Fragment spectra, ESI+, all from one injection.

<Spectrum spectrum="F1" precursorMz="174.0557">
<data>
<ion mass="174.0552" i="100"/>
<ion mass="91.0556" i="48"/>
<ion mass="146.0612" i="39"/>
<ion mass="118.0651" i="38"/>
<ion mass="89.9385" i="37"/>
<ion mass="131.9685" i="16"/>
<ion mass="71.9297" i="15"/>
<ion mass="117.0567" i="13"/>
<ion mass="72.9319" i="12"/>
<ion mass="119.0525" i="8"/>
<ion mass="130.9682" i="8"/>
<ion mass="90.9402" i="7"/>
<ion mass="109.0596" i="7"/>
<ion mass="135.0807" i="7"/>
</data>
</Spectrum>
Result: Ion C10H8NO2+, likely [M+H]+ of C10H7NO2; structure open.

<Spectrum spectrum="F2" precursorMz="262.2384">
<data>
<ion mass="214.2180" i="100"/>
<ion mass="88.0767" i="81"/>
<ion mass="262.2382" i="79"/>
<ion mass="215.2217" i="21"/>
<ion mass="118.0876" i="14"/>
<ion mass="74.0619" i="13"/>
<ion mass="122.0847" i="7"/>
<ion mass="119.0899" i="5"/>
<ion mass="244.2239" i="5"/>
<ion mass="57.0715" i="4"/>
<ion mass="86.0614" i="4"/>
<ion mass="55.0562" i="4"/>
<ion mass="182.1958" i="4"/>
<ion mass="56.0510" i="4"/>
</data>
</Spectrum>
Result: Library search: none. Ranked ion formulas (unconfirmed): C14H32NO3+ (41% of fragment height). Assuming C14H32NO3+: fragment formulas: 214.2180 C13H28NO+, 118.0876 C5H12NO2+, 88.0767 C4H10NO+, 86.0614 C4H8NO+.

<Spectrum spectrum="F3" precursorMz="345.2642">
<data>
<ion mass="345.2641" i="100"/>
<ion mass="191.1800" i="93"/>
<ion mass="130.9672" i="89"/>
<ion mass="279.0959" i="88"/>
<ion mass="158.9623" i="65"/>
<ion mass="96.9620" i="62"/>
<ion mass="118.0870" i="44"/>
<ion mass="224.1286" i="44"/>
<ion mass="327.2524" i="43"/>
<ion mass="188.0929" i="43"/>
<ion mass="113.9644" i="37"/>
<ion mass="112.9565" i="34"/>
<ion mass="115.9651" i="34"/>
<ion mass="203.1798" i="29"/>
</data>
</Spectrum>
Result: Best ion formula, uncertain: C19H37O5+. A better scan would help confirm this. Some main peaks are unassigned, so the spectrum may be mixed.

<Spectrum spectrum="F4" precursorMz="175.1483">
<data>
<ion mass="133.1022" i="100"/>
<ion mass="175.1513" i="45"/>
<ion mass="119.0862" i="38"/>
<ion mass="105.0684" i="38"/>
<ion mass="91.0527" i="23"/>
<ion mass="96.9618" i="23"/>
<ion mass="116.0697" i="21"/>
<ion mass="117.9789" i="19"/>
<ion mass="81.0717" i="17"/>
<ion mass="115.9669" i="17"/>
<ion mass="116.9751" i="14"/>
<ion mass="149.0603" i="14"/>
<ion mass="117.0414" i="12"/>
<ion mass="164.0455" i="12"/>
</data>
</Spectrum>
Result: Best ion formula, uncertain: C13H19+.

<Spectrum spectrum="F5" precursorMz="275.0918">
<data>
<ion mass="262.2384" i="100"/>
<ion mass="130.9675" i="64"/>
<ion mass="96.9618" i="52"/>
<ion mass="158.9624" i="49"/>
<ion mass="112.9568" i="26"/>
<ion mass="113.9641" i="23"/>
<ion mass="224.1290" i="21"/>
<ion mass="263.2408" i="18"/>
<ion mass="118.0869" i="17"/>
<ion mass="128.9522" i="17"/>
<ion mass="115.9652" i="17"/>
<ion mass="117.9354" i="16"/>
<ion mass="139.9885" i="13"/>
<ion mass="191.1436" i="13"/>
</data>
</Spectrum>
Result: Probably not a sample metabolite as such: iron adduct ion, FeC9H24O4Na+.

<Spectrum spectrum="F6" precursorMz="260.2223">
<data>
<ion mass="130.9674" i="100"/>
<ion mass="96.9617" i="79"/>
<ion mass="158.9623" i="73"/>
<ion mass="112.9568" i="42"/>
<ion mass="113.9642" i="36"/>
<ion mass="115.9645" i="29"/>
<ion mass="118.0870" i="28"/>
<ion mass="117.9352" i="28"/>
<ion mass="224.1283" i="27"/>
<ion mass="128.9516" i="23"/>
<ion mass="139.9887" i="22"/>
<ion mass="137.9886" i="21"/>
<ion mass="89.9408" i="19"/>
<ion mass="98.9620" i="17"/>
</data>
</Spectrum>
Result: Best ion formula, uncertain: C14H30NO3+. Some main peaks are unassigned, so the spectrum may be mixed.

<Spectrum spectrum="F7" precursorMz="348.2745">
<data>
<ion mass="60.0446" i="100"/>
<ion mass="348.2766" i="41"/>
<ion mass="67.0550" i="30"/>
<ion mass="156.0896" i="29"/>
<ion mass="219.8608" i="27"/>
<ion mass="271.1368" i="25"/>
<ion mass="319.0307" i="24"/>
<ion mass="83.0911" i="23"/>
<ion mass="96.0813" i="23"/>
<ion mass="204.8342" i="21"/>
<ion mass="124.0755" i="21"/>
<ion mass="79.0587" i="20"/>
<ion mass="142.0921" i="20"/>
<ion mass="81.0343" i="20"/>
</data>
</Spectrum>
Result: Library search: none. No formula scored well. Small ions: 96.0813 C6H10N+, 67.0550 C5H7+, 60.0446 C2H6NO+.

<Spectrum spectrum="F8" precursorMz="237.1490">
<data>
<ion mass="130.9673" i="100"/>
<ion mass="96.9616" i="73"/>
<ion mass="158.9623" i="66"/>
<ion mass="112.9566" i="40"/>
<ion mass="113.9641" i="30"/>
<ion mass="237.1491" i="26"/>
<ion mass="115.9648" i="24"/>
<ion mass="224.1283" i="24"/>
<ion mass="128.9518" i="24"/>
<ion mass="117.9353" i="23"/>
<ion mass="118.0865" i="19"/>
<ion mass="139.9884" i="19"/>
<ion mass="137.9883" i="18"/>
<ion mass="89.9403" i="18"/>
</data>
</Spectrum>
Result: Composition C14H21O3+; not identified further. A better scan would help confirm this. Some main peaks are unassigned, so the spectrum may be mixed.

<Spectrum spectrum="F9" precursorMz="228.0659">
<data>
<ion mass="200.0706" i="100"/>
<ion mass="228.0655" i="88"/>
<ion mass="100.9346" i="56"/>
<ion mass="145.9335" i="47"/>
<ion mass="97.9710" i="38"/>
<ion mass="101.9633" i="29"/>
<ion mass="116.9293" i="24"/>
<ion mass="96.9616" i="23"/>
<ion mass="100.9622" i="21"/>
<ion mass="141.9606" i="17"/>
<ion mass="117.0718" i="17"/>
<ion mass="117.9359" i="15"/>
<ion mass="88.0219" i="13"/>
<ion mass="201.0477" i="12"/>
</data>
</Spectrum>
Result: Best ion formula, uncertain: C13H10NO3+. Some main peaks are unassigned, so the spectrum may be mixed.

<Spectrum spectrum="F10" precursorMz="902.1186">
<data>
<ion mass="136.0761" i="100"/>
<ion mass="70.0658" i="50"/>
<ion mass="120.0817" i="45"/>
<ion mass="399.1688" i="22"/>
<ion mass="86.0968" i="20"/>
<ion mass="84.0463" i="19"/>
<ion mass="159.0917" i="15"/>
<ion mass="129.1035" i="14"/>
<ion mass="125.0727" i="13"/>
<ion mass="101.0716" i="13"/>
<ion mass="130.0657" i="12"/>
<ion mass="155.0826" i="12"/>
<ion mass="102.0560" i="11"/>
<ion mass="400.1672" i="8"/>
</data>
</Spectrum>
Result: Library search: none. No formula scored well. Small ions: 130.0657 C9H8N+, 129.1035 C6H13N2O+, 125.0727 C6H9N2O+, 120.0817 C8H10N+, 102.0560 C4H8NO2+, 101.0716 C4H9N2O+, 86.0968 C5H12N+, 70.0658 C4H8N+.

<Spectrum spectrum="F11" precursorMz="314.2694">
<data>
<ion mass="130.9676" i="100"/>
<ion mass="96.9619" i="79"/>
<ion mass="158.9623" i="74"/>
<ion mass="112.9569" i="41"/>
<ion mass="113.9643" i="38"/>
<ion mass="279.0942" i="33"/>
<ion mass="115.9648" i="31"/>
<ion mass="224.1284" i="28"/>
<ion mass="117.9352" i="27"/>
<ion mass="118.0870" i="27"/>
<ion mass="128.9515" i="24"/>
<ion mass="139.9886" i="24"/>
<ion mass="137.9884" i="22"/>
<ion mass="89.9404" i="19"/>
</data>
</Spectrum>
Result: Composition C18H36NO3+; not identified further. A better scan would help confirm this. Some main peaks are unassigned, so the spectrum may be mixed.

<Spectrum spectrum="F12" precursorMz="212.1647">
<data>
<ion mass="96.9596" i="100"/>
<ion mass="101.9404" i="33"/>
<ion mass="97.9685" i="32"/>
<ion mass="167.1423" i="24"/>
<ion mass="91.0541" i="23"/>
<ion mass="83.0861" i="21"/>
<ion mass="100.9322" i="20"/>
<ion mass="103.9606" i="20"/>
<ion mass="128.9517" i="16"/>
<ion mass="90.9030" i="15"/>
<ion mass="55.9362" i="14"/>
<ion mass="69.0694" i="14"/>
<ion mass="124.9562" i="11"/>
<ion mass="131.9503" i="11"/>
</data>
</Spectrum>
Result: Best ion formula, uncertain: C12H22NO2+. Some main peaks are unassigned, so the spectrum may be mixed.

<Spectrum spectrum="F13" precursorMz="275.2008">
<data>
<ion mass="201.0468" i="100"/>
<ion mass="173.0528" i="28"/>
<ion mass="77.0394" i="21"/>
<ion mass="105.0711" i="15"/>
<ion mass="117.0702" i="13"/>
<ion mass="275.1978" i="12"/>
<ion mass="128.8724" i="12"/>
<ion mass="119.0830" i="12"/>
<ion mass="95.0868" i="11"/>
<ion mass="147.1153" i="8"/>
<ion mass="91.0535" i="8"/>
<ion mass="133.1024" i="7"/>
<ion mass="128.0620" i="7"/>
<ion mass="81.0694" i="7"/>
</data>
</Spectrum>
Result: Best ion formula, uncertain: C18H27O2+. Some main peaks are unassigned, so the spectrum may be mixed.

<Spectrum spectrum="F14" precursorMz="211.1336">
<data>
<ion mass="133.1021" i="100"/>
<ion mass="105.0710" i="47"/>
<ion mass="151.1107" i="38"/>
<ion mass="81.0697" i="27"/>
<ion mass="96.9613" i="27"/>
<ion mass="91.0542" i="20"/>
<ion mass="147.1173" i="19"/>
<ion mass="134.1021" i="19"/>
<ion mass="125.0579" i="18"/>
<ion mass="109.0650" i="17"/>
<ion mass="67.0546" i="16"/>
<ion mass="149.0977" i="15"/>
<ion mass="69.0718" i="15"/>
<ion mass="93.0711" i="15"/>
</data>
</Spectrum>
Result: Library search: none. No formula scored well. Precursor loses CH2O2 + H2O to 147.1173. Small ions: 149.0977 C10H13O+, 147.1173 C11H15+, 133.1021 C10H13+, 105.0710 C8H9+, 93.0711 C7H9+, 91.0542 C7H7+, 67.0546 C5H7+.

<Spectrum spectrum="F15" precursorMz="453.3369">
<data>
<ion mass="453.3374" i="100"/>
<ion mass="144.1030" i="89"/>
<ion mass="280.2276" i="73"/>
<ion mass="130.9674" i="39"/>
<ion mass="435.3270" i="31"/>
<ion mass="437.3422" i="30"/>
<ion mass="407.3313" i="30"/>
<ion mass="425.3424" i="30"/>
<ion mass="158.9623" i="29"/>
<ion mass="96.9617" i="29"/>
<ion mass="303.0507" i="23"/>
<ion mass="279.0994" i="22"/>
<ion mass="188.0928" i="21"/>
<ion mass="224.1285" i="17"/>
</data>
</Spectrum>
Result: Best ion formula, uncertain: C30H45O3+. Some main peaks are unassigned, so the spectrum may be mixed.

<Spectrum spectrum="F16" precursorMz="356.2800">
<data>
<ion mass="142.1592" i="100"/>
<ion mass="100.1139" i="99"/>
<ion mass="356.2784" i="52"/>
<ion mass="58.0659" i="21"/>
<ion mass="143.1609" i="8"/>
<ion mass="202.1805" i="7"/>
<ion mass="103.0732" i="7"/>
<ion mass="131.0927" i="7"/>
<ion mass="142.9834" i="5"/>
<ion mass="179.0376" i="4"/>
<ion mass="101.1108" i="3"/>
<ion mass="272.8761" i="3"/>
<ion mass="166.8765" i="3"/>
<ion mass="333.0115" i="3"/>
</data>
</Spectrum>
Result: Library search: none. No formula scored well. Small ions: 142.1592 C9H20N+, 58.0659 C3H8N+.

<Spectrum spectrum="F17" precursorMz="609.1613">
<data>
<ion mass="147.0436" i="100"/>
<ion mass="343.0811" i="84" assignment="C18H15O7+"/>
<ion mass="301.0724" i="40" assignment="C16H13O6+"/>
<ion mass="313.0704" i="37" assignment="C17H13O6+"/>
<ion mass="409.0930" i="29" assignment="C22H17O8+"/>
<ion mass="119.0511" i="28"/>
<ion mass="286.0457" i="24"/>
<ion mass="328.0551" i="19"/>
<ion mass="314.0776" i="17"/>
<ion mass="344.0821" i="16"/>
<ion mass="339.0873" i="16" assignment="C19H15O6+"/>
<ion mass="338.0761" i="15"/>
<ion mass="353.1030" i="15" assignment="C20H17O6+"/>
<ion mass="367.0735" i="12"/>
</data>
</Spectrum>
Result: Ion C31H29O13+, likely [M+H]+ of C31H28O13; structure open. Likely class: Flavonoids.
Chance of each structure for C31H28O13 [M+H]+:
  COc1cc(-c2cc(=O)c3c(O)c(C4OC(CO)C(O)C(O)C4OC(=O)C=Cc4ccc(O)cc4)c(O)cc3o2)ccc1O (in silico), p=13%
  COc1cc(-c2cc(=O)c3c(O)cc(O)c(C4OC(CO)C(O)C(O)C4OC(=O)C=Cc4ccc(O)cc4)c3o2)ccc1O (in silico), p=7%
  something else, p=80%

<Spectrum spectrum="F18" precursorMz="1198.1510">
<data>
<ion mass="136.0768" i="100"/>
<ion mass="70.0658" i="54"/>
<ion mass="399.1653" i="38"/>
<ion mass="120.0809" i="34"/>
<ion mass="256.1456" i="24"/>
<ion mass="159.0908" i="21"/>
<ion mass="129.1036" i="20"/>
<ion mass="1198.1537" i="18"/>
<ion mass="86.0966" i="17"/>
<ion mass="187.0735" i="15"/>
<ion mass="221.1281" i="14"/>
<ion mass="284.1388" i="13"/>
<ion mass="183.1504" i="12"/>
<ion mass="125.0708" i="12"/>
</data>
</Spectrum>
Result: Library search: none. No formula scored well. Small ions: 129.1036 C6H13N2O+, 86.0966 C5H12N+, 70.0658 C4H8N+.

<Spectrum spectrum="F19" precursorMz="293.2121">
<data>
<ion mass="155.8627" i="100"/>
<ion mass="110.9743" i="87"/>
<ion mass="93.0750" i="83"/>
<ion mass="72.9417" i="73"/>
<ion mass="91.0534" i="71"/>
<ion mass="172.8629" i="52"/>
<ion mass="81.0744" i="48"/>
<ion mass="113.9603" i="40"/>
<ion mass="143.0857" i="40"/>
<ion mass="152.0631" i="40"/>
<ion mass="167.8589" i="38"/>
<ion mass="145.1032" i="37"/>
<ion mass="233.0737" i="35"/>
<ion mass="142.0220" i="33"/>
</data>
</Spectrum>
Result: Best ion formula, uncertain: C18H29O3+. Another ion of the same compound would help confirm this. Some main peaks are unassigned, so the spectrum may be mixed.

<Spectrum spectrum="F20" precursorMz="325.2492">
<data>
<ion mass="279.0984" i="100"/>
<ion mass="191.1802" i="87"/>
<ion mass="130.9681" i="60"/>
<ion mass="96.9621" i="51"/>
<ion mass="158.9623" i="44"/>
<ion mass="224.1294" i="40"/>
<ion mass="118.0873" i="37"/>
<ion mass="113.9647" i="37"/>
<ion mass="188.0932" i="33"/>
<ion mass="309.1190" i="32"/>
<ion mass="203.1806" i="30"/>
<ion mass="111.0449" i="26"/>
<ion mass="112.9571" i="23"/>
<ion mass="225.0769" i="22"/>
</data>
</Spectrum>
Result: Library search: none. No formula scored well. Small ions: 118.0873 C5H12NO2+.

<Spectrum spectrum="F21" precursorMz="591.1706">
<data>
<ion mass="301.0716" i="100" assignment="C16H13O6+"/>
<ion mass="286.0506" i="48" assignment="C15H10O6+•"/>
<ion mass="302.0758" i="22"/>
<ion mass="258.0510" i="13"/>
<ion mass="287.0566" i="8"/>
<ion mass="591.1743" i="5" assignment="precursor"/>
<ion mass="117.0568" i="4"/>
<ion mass="85.0328" i="3"/>
<ion mass="339.0944" i="3"/>
<ion mass="261.0565" i="2"/>
</data>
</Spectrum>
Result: Ion C28H31O14+, likely [M+H]+ of C28H30O14; structure open. Likely class: Flavonoids.
Chance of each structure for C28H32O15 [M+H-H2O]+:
  Diosmin, COc1ccc(-c2cc(=O)c3c(O)cc(OC4OC(COC5OC(C)C(O)C(O)C5O)C(O)C(O)C4O)cc3o2)cc1O, p=17%
  something else, p=83%

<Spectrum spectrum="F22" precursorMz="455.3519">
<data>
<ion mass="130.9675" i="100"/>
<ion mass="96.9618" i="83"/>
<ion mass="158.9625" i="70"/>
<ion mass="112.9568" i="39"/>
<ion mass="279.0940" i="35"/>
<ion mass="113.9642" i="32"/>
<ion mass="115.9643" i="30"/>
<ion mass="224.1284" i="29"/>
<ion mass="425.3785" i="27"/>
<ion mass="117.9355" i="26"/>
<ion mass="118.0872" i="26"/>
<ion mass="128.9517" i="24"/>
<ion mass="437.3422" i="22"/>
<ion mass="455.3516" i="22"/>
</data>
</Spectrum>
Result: Composition C30H47O3+; not identified further. A better scan would help confirm this. Some main peaks are unassigned, so the spectrum may be mixed.

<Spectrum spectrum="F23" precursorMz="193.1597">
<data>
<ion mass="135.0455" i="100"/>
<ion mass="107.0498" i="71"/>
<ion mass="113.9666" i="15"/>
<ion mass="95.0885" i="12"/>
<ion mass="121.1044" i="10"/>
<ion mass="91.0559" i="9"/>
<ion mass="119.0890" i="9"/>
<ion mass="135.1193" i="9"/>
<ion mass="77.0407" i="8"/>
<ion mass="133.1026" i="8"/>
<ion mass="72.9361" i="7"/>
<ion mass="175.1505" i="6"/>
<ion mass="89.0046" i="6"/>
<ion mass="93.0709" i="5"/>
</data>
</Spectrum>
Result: Best ion formula, uncertain: C13H21O+. Some main peaks are unassigned, so the spectrum may be mixed.

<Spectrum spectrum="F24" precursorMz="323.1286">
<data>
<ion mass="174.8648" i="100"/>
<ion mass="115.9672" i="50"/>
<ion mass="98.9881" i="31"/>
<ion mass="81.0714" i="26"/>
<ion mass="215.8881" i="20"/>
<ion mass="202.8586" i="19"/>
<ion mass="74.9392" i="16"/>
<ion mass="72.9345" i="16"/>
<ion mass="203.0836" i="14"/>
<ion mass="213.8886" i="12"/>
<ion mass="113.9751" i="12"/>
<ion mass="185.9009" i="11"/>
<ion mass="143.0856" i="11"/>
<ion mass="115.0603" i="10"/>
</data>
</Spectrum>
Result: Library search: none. No formula scored well. Small ions: 81.0714 C6H9+.

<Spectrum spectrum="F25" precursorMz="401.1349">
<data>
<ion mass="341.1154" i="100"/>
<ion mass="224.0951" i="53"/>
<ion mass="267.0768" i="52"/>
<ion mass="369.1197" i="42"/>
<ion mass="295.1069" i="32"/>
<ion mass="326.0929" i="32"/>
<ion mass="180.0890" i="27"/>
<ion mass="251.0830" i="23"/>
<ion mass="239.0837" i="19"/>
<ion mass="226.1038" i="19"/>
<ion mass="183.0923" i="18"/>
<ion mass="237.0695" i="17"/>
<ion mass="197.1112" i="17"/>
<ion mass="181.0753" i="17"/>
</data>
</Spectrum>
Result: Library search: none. No formula scored well. Precursor loses C2H4O2 to 341.1154, C6H10O5 to 239.0837.

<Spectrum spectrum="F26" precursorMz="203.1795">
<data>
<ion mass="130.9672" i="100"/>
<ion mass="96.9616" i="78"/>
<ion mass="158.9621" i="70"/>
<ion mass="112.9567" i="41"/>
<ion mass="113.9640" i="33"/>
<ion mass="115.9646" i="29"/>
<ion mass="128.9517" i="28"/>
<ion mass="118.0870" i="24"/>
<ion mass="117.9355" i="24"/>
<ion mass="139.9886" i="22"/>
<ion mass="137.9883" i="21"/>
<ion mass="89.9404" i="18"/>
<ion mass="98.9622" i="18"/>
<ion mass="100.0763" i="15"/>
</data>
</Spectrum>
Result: Composition C15H23+; not identified further. A better scan would help confirm this. Some main peaks are unassigned, so the spectrum may be mixed.

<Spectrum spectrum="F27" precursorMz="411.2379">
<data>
<ion mass="95.0858" i="100" assignment="C7H11+"/>
<ion mass="81.0708" i="93" assignment="C6H9+"/>
<ion mass="93.0709" i="74" assignment="C7H9+"/>
<ion mass="82.0734" i="45"/>
<ion mass="107.0857" i="45" assignment="C8H11+"/>
<ion mass="261.2212" i="35" assignment="C18H29O+"/>
<ion mass="121.0998" i="34"/>
<ion mass="91.0557" i="29" assignment="C7H7+"/>
<ion mass="79.0562" i="28"/>
<ion mass="67.0533" i="28"/>
<ion mass="69.0691" i="23" assignment="C5H9+"/>
<ion mass="131.0864" i="23" assignment="C10H11+"/>
<ion mass="187.1469" i="23"/>
<ion mass="153.0956" i="21"/>
</data>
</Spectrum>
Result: Best ion formula, uncertain: C22H35O7+.

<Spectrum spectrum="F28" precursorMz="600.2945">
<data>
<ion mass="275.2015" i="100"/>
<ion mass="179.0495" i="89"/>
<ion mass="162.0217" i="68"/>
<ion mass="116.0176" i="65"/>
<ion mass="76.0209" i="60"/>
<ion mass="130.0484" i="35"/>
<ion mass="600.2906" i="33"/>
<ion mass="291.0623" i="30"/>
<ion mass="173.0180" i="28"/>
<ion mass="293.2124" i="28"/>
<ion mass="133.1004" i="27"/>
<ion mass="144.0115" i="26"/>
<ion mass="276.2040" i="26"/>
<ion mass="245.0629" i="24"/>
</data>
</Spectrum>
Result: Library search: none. No formula scored well.

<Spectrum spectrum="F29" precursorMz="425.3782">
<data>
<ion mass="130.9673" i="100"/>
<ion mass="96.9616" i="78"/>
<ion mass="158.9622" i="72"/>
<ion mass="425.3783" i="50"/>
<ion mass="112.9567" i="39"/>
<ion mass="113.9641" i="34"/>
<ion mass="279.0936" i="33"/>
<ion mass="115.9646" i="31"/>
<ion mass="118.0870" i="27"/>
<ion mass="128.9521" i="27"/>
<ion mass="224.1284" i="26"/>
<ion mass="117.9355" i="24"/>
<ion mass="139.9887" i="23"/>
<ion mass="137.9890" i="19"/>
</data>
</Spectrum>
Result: Composition C30H49O+; not identified further. A better scan would help confirm this. Some main peaks are unassigned, so the spectrum may be mixed.
